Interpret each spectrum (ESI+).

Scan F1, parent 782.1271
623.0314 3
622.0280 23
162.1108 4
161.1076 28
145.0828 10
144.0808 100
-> Small ions: 161.1076 C10H13N2+, 144.0808 C10H10N+. Observed at 1.2 min.

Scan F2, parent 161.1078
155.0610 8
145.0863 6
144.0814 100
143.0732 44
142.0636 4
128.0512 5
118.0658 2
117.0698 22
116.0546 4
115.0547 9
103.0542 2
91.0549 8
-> [M+H]+ of C10H12N2, probably Tryptamine, NCCc1c[nH]c2ccccc12. Confidence 0.83. Observed at 1.2 min.
Possible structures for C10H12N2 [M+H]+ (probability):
0.83 Tryptamine, NCCc1c[nH]c2ccccc12
0.17 none of these
Peak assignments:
91.0549: C7H7+ loss of C3H6N2
115.0547: C9H7+ loss of CH6N2
117.0698: C9H9+ loss of CH4N2
143.0732: C10H9N+•
144.0814: C10H10N+ loss of NH3

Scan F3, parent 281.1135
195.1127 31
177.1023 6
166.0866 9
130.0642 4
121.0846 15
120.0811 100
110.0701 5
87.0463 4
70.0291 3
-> Likely Asp-Phe, NC(CC(=O)O)C(=O)NC(Cc1ccccc1)C(=O)O or a close isomer (C13H16N2O5, [M+H]+). Confidence 0.72. Observed at 1.1 min.
Possible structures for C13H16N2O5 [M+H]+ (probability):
0.19 beta-aspartyl-phenylalanine, NC(CC(=O)NC(Cc1ccccc1)C(=O)O)C(=O)O
0.06 Asp-Phe, NC(CC(=O)O)C(=O)NC(Cc1ccccc1)C(=O)O
0.75 none of these
Peak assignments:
120.0811: C8H10N+
166.0866: C9H12NO2+
177.1023: C10H13N2O+
195.1127: C10H15N2O2+ loss of C3H2O3

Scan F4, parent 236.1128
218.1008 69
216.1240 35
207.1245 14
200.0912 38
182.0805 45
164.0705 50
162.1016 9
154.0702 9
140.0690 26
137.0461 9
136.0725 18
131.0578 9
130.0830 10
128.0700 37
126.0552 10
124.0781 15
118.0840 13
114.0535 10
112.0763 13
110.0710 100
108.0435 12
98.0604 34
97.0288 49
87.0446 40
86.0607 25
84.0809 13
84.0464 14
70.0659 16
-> The ion is C9H18NO6+. Confidence 0.94. Observed at 0.3 min.
Possible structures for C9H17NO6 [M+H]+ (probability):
0.07 CCC(=O)NC1C(O)OC(CO)C(O)C1O
0.06 CCC(=O)NC(C=O)C(O)C(O)C(O)CO
0.03 2-amino-4,5,6-trihydroxy-3-(1-oxopropan-2-yloxy)hexanal, CC(C=O)OC(C(N)C=O)C(O)C(O)CO
0.84 none of these
Peak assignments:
70.0659: C4H8N+
84.0809: C5H10N+
86.0607: C4H8NO+
87.0446: C4H7O2+
97.0288: C5H5O2+
98.0604: C5H8NO+
126.0552: C6H8NO2+
128.0700: C6H10NO2+
164.0705: C9H10NO2+ loss of H8O4
182.0805: C9H12NO3+ loss of 3 H2O
200.0912: C9H14NO4+ loss of 2 H2O

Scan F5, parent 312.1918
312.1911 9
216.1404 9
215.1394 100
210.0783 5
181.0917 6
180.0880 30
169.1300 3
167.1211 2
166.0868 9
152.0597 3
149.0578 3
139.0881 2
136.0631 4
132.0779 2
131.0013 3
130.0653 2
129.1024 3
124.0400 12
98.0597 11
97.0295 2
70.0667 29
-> [M+H]+ of C15H25N3O4; a weak lead is Pro-Pro-Val, CC(C)C(NC(=O)C1CCCN1C(=O)C1CCCN1)C(=O)O or something close to it. Confidence 0.64. Observed at 0.7 min.
Possible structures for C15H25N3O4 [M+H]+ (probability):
0.64 Pro-Pro-Val, CC(C)C(NC(=O)C1CCCN1C(=O)C1CCCN1)C(=O)O
0.36 none of these
Peak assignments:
98.0597: C5H8NO+
124.0400: C6H6NO2+
166.0868: C9H12NO2+
215.1394: C10H19N2O3+ loss of C5H7NO
312.1911: C15H26N3O4+ precursor

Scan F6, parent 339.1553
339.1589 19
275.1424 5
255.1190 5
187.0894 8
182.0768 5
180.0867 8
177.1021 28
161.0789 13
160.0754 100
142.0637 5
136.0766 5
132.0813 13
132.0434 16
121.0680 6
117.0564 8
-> Precursor loses C6H10O5 to 177.1021. Small ions: 136.0766 C8H10NO+, 132.0813 C9H10N+. Observed at 0.8 min.

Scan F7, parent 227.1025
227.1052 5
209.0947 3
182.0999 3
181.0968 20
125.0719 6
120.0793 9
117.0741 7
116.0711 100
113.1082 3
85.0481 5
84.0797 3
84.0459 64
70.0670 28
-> Tentative composition C10H15N2O4+. The call may need more than this one scan. Confidence 0.54. Observed at 0.6 min.
Peak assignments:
116.0711: C5H10NO2+
125.0719: C6H9N2O+
181.0968: C9H13N2O2+ loss of CH2O2
227.1052: C10H15N2O4+ precursor

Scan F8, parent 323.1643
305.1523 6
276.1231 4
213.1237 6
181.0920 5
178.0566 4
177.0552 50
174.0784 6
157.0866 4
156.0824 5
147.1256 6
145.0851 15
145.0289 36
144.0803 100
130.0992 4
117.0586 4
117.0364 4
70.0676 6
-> Small ions: 144.0803 C10H10N+. Ranked ion formulas (unconfirmed): C13H27N2O5S+ (score 0.30, explains 74%). Observed at 1.1 min.

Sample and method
Source given for the study: food fermentation metagenome
MS platform: maXis
Preparation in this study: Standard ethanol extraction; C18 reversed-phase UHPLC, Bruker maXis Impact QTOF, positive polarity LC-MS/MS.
Run details: extract: ethanol; material: European Ale Yeast; food category: Yeast; method: C18 RP-UHPLC, positive polarity, maXis Impact
Dataset: GFOP - Food - Plate18 fermentedLQ
Repository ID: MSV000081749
